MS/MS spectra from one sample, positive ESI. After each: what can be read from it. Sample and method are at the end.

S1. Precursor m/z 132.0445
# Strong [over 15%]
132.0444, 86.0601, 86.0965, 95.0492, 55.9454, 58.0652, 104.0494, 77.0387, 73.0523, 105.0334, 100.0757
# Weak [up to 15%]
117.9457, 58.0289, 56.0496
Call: Tentative composition C8H6NO+. The call may need more than this one scan. Much of the strong signal is not assigned to this ion. The spectrum may be mixed. Elutes at 583 s. Collision energy 35.

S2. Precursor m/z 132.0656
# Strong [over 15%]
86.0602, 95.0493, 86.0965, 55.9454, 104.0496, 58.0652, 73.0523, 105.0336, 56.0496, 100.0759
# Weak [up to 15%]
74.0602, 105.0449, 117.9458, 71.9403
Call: C5H10NO3+; most likely C5H9NO3 as [M+H]+. No structure assigned. The spectrum may be mixed. Elutes at 585 s. Collision energy 35.

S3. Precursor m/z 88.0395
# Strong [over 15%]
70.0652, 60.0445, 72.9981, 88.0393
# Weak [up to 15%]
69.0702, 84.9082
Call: Losses from the precursor: CO to 60.0445. Low-mass fragments fit 60.0445 C2H6NO+. No formula scored well. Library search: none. The spectrum may be mixed. Elutes at 586 s. Collision energy 35.

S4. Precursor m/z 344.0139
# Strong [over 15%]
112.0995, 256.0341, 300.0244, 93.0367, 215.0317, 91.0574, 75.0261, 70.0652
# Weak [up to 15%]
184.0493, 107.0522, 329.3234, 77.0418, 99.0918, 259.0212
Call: Losses from the precursor: CO2 to 300.0244. Low-mass fragments fit 99.0918 C5H11N2+, 70.0652 C4H8N+. Commonly read as 70.0652 (proline immonium), though other structures fit. No formula scored well. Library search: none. Elutes at 587 s. Collision energy 35.

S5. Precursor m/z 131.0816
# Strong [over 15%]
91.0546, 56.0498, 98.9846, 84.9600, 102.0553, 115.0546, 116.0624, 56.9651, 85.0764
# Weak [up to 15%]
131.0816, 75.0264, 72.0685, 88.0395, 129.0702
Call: C5H11N2O2+; most likely C5H10N2O2 as [M+H]+. No structure assigned. Much of the strong signal is not assigned to this ion. The spectrum may be mixed. Elutes at 588 s. Collision energy 35.

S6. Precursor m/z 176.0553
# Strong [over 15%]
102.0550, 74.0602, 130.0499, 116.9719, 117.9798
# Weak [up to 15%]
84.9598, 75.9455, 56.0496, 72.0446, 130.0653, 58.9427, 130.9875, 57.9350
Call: Tentative composition C6H10NO5+. The call may need more than this one scan. (p = 0.77). Elutes at 589 s. Collision energy 35.
Assigned peaks: 130.0499 C5H8NO3+ (CH2O2 lost); 102.0550 C4H8NO2+ (C2H2O3 lost); 74.0602 C3H8NO+; 72.0446 C3H6NO+; 56.0496 C3H6N+

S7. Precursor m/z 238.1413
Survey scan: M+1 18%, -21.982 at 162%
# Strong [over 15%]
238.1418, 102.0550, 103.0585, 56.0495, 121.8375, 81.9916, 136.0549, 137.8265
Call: The ion is C11H21NNaO3+. This ion alone may not settle the call. Elutes at 589 s. Collision energy 35.

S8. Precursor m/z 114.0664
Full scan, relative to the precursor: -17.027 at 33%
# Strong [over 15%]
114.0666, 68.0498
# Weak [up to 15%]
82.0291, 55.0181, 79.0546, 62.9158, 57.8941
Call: C4H8N3O+; most likely C4H7N3O as [M+H]+. No structure assigned. Elutes at 590 s. Collision energy 35.

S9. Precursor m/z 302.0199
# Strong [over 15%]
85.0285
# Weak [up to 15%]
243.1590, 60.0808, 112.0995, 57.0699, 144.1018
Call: Low-mass fragments fit 85.0285 C4H5O2+, 60.0808 C3H10N+. Commonly read as 85.0285 (the acylcarnitine marker), though other structures fit. No formula scored well. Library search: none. The spectrum may be mixed. Elutes at 590 s. Collision energy 35.

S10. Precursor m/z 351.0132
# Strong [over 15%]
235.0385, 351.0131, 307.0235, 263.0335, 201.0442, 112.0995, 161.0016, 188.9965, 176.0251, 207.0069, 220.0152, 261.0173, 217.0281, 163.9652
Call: Losses from the precursor: CO2 to 307.0235. Candidate ion formulas, none certain: C10H11N2O10S+ (score 0.26, explains 88%). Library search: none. Elutes at 590 s. Collision energy 35.

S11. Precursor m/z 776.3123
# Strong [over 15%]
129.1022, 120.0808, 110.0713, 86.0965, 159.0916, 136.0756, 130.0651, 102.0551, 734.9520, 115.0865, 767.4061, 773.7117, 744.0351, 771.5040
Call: Low-mass fragments fit 159.0916 C10H11N2+, 136.0756 C8H10NO+, 130.0651 C9H8N+, 129.1022 C6H13N2O+, 120.0808 C8H10N+, 115.0865 C5H11N2O+, 110.0713 C5H8N3+, 102.0551 C4H8NO2+, 86.0965 C5H12N+. Commonly read as 159.0916 (tryptophan immonium), 136.0756 (tyrosine immonium), 130.0651 (indole methylene), though other structures fit. No formula scored well. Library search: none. The spectrum may be mixed. Elutes at 593 s. Collision energy 35.

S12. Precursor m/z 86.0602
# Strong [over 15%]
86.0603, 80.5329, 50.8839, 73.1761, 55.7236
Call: The ion is C4H8NO+. Possibly formed in the source. Much of the strong signal is not assigned to this ion. The spectrum may be mixed. Elutes at 594 s. Collision energy 35.

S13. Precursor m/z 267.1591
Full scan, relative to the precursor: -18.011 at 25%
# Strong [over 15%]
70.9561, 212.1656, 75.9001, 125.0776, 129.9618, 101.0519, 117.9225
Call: The ion is C15H23O4+. A better scan would help confirm this. Much of the strong signal is not assigned to this ion. Elutes at 594 s. Collision energy 35.

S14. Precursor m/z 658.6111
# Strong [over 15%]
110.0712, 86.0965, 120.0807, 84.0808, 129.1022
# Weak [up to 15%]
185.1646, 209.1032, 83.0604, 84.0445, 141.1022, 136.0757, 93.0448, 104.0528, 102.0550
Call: Low-mass fragments fit 141.1022 C7H13N2O+, 136.0757 C8H10NO+, 129.1022 C6H13N2O+, 120.0807 C8H10N+, 110.0712 C5H8N3+, 102.0550 C4H8NO2+, 93.0448 C5H5N2+, 86.0965 C5H12N+, 84.0808 C5H10N+, 84.0445 C4H6NO+, 83.0604 C4H7N2+. Commonly read as 120.0807 (phenylalanine immonium), 110.0712 (histidine immonium), 86.0965 (leucine or isoleucine immonium), though other structures fit. No formula scored well. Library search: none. The spectrum may be mixed. Elutes at 606 s. Collision energy 35.

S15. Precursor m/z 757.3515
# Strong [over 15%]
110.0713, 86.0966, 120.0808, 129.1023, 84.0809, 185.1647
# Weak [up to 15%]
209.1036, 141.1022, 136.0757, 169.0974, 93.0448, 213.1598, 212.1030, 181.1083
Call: Low-mass fragments fit 169.0974 C8H13N2O2+, 141.1022 C7H13N2O+, 136.0757 C8H10NO+, 129.1023 C6H13N2O+, 120.0808 C8H10N+, 110.0713 C5H8N3+, 93.0448 C5H5N2+, 86.0966 C5H12N+, 84.0809 C5H10N+. Commonly read as 120.0808 (phenylalanine immonium), 110.0713 (histidine immonium), 86.0966 (leucine or isoleucine immonium), though other structures fit. No formula scored well. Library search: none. The spectrum may be mixed. Elutes at 607 s. Collision energy 35.

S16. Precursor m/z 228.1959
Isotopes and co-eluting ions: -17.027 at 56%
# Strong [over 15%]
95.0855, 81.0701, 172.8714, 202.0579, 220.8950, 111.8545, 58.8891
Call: The ion is C13H26NO2+. Much of the strong signal is not assigned to this ion. Elutes at 607 s. Collision energy 35.

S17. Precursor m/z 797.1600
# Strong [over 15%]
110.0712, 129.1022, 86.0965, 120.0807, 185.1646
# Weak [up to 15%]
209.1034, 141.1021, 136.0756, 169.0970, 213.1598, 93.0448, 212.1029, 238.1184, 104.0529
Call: Low-mass fragments fit 169.0970 C8H13N2O2+, 141.1021 C7H13N2O+, 136.0756 C8H10NO+, 129.1022 C6H13N2O+, 120.0807 C8H10N+, 110.0712 C5H8N3+, 93.0448 C5H5N2+, 86.0965 C5H12N+. Commonly read as 120.0807 (phenylalanine immonium), 110.0712 (histidine immonium), 86.0965 (leucine or isoleucine immonium), though other structures fit. No formula scored well. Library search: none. The spectrum may be mixed. Elutes at 607 s. Collision energy 35.

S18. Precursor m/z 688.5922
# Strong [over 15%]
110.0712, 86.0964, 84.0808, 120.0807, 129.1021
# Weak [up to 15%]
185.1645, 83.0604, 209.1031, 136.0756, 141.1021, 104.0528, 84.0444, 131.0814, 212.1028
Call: Low-mass fragments fit 141.1021 C7H13N2O+, 136.0756 C8H10NO+, 131.0814 C5H11N2O2+, 129.1021 C6H13N2O+, 120.0807 C8H10N+, 110.0712 C5H8N3+, 86.0964 C5H12N+, 84.0808 C5H10N+, 84.0444 C4H6NO+, 83.0604 C4H7N2+. Commonly read as 120.0807 (phenylalanine immonium), 110.0712 (histidine immonium), 86.0964 (leucine or isoleucine immonium), though other structures fit. No formula scored well. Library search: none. Elutes at 608 s. Collision energy 35.

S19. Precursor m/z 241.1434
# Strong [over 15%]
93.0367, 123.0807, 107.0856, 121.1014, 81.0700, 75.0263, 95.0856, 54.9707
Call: Tentative composition C13H21O4+. The call may need more than this one scan. (p = 0.76) The spectrum may be mixed. Elutes at 608 s. Collision energy 35.
Assigned peaks: 123.0807 C8H11O+; 121.1014 C9H13+; 107.0856 C8H11+; 95.0856 C7H11+; 81.0700 C6H9+
Ranked candidates for C13H20O4 [M+H]+: hydroxymethyl 2-(3-oxo-2-pent-2-enylcyclopentyl)acetate, CCC=CCC1C(=O)CCC1CC(=O)OCO: 10%; something else: 90%

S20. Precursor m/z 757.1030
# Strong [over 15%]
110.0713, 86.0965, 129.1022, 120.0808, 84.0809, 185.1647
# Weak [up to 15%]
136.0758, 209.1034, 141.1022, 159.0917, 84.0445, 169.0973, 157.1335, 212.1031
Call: Low-mass fragments fit 169.0973 C8H13N2O2+, 159.0917 C10H11N2+, 157.1335 C8H17N2O+, 141.1022 C7H13N2O+, 136.0758 C8H10NO+, 129.1022 C6H13N2O+, 120.0808 C8H10N+, 110.0713 C5H8N3+, 86.0965 C5H12N+, 84.0809 C5H10N+, 84.0445 C4H6NO+. Commonly read as 120.0808 (phenylalanine immonium), 110.0713 (histidine immonium), 86.0965 (leucine or isoleucine immonium), though other structures fit. Candidate ion formulas, none certain: C21H33N4O22S2+ (score 0.09, explains 100%). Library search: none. Elutes at 609 s. Collision energy 35.

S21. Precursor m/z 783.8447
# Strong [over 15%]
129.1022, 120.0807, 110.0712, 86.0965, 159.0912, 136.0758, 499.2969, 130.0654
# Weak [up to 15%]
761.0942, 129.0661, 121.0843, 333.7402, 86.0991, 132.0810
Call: Low-mass fragments fit 159.0912 C10H11N2+, 136.0758 C8H10NO+, 132.0810 C9H10N+, 130.0654 C9H8N+, 129.1022 C6H13N2O+, 129.0661 C5H9N2O2+, 120.0807 C8H10N+, 110.0712 C5H8N3+, 86.0965 C5H12N+. Commonly read as 159.0912 (tryptophan immonium), 136.0758 (tyrosine immonium), 130.0654 (indole methylene), though other structures fit. No formula scored well. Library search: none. Elutes at 609 s. Collision energy 35.

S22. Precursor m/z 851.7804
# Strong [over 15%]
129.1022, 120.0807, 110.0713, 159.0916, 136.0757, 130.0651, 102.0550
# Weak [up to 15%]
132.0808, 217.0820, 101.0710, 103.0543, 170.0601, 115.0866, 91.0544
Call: Low-mass fragments fit 159.0916 C10H11N2+, 136.0757 C8H10NO+, 132.0808 C9H10N+, 130.0651 C9H8N+, 129.1022 C6H13N2O+, 120.0807 C8H10N+, 115.0866 C5H11N2O+, 110.0713 C5H8N3+, 103.0543 C8H7+, 102.0550 C4H8NO2+, 101.0710 C4H9N2O+, 91.0544 C7H7+. Commonly read as 159.0916 (tryptophan immonium), 136.0757 (tyrosine immonium), 130.0651 (indole methylene), though other structures fit. No formula scored well. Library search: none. Elutes at 609 s. Collision energy 35.

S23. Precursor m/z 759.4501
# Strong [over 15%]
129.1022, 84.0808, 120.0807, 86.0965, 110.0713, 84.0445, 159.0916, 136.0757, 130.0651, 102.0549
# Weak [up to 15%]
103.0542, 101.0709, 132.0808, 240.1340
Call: Low-mass fragments fit 159.0916 C10H11N2+, 136.0757 C8H10NO+, 132.0808 C9H10N+, 130.0651 C9H8N+, 129.1022 C6H13N2O+, 120.0807 C8H10N+, 110.0713 C5H8N3+, 103.0542 C8H7+, 102.0549 C4H8NO2+, 101.0709 C4H9N2O+, 86.0965 C5H12N+, 84.0808 C5H10N+, 84.0445 C4H6NO+. Commonly read as 159.0916 (tryptophan immonium), 136.0757 (tyrosine immonium), 130.0651 (indole methylene), though other structures fit. Candidate ion formulas, none certain: C35H63N6O12+ (score 0.13, explains 100%). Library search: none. Elutes at 610 s. Collision energy 35.

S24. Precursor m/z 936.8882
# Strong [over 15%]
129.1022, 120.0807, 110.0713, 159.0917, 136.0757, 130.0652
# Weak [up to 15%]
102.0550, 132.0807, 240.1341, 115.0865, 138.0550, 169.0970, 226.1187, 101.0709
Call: Low-mass fragments fit 169.0970 C8H13N2O2+, 159.0917 C10H11N2+, 138.0550 C7H8NO2+, 136.0757 C8H10NO+, 132.0807 C9H10N+, 130.0652 C9H8N+, 129.1022 C6H13N2O+, 120.0807 C8H10N+, 115.0865 C5H11N2O+, 110.0713 C5H8N3+, 102.0550 C4H8NO2+, 101.0709 C4H9N2O+. Commonly read as 159.0917 (tryptophan immonium), 136.0757 (tyrosine immonium), 130.0652 (indole methylene), though other structures fit. No formula scored well. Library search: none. Elutes at 611 s. Collision energy 35.

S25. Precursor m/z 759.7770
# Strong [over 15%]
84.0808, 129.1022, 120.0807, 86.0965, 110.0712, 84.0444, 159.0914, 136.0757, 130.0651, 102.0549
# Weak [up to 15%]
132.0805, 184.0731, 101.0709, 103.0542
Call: Low-mass fragments fit 159.0914 C10H11N2+, 136.0757 C8H10NO+, 132.0805 C9H10N+, 130.0651 C9H8N+, 129.1022 C6H13N2O+, 120.0807 C8H10N+, 110.0712 C5H8N3+, 103.0542 C8H7+, 102.0549 C4H8NO2+, 101.0709 C4H9N2O+, 86.0965 C5H12N+, 84.0808 C5H10N+, 84.0444 C4H6NO+. Commonly read as 159.0914 (tryptophan immonium), 136.0757 (tyrosine immonium), 130.0651 (indole methylene), though other structures fit. No formula scored well. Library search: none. Elutes at 612 s. Collision energy 35.

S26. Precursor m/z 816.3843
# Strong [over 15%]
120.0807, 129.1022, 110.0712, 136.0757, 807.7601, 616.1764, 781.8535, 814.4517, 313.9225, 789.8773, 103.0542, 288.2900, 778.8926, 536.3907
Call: Low-mass fragments fit 136.0757 C8H10NO+, 129.1022 C6H13N2O+, 120.0807 C8H10N+, 110.0712 C5H8N3+, 103.0542 C8H7+. Commonly read as 136.0757 (tyrosine immonium), 120.0807 (phenylalanine immonium), 110.0712 (histidine immonium), though other structures fit. No formula scored well. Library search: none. Elutes at 612 s. Collision energy 35.

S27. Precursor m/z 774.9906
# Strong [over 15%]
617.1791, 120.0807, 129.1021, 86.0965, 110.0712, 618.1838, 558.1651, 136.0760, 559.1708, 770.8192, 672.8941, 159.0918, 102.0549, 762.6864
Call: Low-mass fragments fit 159.0918 C10H11N2+, 136.0760 C8H10NO+, 129.1021 C6H13N2O+, 120.0807 C8H10N+, 110.0712 C5H8N3+, 102.0549 C4H8NO2+, 86.0965 C5H12N+. Commonly read as 159.0918 (tryptophan immonium), 136.0760 (tyrosine immonium), 120.0807 (phenylalanine immonium), though other structures fit. No formula scored well. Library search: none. Elutes at 612 s. Collision energy 35.

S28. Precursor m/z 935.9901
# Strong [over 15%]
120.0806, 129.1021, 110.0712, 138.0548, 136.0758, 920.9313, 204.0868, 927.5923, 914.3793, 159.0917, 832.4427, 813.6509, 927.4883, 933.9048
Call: Low-mass fragments fit 159.0917 C10H11N2+, 138.0548 C7H8NO2+, 136.0758 C8H10NO+, 129.1021 C6H13N2O+, 120.0806 C8H10N+, 110.0712 C5H8N3+. Commonly read as 159.0917 (tryptophan immonium), 136.0758 (tyrosine immonium), 120.0806 (phenylalanine immonium), though other structures fit. No formula scored well. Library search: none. Elutes at 613 s. Collision energy 35.

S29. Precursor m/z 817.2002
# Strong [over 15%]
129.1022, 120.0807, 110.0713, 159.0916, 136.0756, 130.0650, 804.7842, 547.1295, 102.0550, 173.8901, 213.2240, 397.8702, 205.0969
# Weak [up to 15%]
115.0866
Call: Low-mass fragments fit 159.0916 C10H11N2+, 136.0756 C8H10NO+, 130.0650 C9H8N+, 129.1022 C6H13N2O+, 120.0807 C8H10N+, 115.0866 C5H11N2O+, 110.0713 C5H8N3+, 102.0550 C4H8NO2+. Commonly read as 159.0916 (tryptophan immonium), 136.0756 (tyrosine immonium), 130.0650 (indole methylene), though other structures fit. No formula scored well. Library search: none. Elutes at 613 s. Collision energy 35.

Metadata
Mass spectrometer: Thermo Orbitrap ID-X tribrid
Run type: pooled QC
Sample metadata: chromatography: Reversed phase; Thermo Accucore C18 (100 2.1mm, 2.6um); material: Blood (plasma)
Dataset: Metabolomics of COVID patients
